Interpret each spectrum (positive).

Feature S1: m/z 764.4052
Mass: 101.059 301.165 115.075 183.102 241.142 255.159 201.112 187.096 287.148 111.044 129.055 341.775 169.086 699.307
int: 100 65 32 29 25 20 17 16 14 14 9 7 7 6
annotation: [C5H9O2+] [C15H25O6+] [C6H11O2+] [C10H15O3+] [C13H21O4+] [C14H23O4+] [C10H17O4+] [C9H15O4+] [C14H23O6+] [C6H7O2+] [C6H9O3+] - [C9H13O3+] -
Call: Ion formula probably C36H62NO16+. Confidence 0.69. Retention 615 s.

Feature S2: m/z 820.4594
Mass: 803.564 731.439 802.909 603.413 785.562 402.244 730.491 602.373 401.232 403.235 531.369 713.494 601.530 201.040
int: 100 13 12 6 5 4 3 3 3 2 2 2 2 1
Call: Ion formula probably C40H68NO16+. The selected precursor is its M+2 isotope peak. Retention 639 s.

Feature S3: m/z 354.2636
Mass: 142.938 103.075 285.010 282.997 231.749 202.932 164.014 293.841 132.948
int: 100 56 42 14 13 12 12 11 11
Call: Ion formula probably C20H36NO4+. Much of the strong signal is not assigned to this ion. Retention 651 s.

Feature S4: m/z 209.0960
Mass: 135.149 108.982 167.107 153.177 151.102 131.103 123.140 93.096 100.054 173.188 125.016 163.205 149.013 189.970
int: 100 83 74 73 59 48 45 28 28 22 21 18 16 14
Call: Composition C15H13O+; not identified further. A better scan would help confirm this. Much of the strong signal is not assigned to this ion. Retention 660 s.

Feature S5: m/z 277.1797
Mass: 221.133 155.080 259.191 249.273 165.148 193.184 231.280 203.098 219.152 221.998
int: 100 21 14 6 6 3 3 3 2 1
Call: Composition C17H25O3+; not identified further. A better scan would help confirm this. Retention 594 s.

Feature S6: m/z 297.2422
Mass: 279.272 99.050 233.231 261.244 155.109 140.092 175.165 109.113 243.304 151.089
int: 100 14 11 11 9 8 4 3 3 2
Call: Composition C18H33O3+; not identified further. A better scan would help confirm this. Much of the strong signal is not assigned to this ion. Retention 608 s.

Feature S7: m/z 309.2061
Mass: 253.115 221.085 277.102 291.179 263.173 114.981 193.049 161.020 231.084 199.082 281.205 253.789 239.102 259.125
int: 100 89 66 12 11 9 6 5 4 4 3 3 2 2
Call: Composition C18H29O4+; not identified further. A better scan would help confirm this. Much of the strong signal is not assigned to this ion. Retention 638 s.

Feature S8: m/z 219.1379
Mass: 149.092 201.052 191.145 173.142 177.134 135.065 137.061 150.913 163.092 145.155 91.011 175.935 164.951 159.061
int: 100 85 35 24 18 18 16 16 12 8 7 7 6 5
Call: Composition C14H19O2+; not identified further. A better scan would help confirm this. Much of the strong signal is not assigned to this ion. Retention 607 s.

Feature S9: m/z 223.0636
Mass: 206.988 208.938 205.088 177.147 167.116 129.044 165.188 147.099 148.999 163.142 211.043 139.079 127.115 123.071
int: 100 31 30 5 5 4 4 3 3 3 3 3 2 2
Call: Reads as siloxane background ion. A better scan would help confirm this. Confidence 0.93. Retention 649 s.

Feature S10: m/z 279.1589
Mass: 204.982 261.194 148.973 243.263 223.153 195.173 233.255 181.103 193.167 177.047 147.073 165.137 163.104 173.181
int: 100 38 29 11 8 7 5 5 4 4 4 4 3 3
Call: Composition C16H23O4+; not identified further. A better scan would help confirm this. Much of the strong signal is not assigned to this ion. Retention 651 s.

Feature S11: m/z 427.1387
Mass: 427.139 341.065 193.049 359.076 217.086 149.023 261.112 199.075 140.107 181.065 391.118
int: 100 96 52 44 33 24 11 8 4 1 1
annotation: [C23H23O8+ (precursor)] [C18H13O7+ (loss of C5H10O)] [C10H9O4+] [C18H15O8+ (loss of C5H8)] [C13H13O3+] [C8H5O3+] [C15H17O4+ (loss of C8H6O4)] [C13H11O2+] - - -
Call: C23H23O8+; most likely C23H22O8 as [M+H]+. No structure assigned. Confidence 0.80. Retention 640 s.

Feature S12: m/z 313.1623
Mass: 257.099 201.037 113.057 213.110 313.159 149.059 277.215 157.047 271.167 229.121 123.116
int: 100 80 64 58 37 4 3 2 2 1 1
annotation: [C10H18NaO6+ (loss of C4H8)] [C6H10NaO6+ (loss of C8H16)] [C4H10NaO2+] [C9H18NaO4+ (loss of C5H8O2)] [C14H26NaO6+ (precursor)] - - - - - -
Call: C14H26NaO6+; most likely C14H26O6 as [M+Na]+. No structure assigned. Confidence 0.74. Retention 673 s.
Ranked candidates for C14H26O6 [M+Na]+: CC(C)(C)OC(=O)OCCCCOC(=O)OC(C)(C)C (in silico), p=14%; something else, p=86%

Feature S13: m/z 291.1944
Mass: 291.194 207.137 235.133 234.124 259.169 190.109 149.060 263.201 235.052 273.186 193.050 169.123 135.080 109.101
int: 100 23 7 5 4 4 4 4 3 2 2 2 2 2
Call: Ion formula probably C18H27O3+. A better scan would help confirm this. Retention 649 s.

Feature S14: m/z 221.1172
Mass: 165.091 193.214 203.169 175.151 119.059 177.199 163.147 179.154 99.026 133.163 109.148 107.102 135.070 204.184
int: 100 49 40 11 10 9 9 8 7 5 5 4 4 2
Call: Ion formula probably C13H17O3+. Much of the strong signal is not assigned to this ion. Retention 620 s.

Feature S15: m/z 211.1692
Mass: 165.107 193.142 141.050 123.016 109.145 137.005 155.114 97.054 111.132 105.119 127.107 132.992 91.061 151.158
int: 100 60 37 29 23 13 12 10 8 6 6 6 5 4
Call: Composition C13H23O2+; not identified further. A better scan would help confirm this. Much of the strong signal is not assigned to this ion. Retention 603 s.

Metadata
Organism or sample type: Homo sapiens
Instrument: LTQ Orbitrap Velos
Run details: method: lipidomics LC-MS/MS, positive mode, HSS T3, LTQ Orbitrap Velos; time: 48 h; treatment: icMERS-CoV infection; material: primary lung fibroblasts
Data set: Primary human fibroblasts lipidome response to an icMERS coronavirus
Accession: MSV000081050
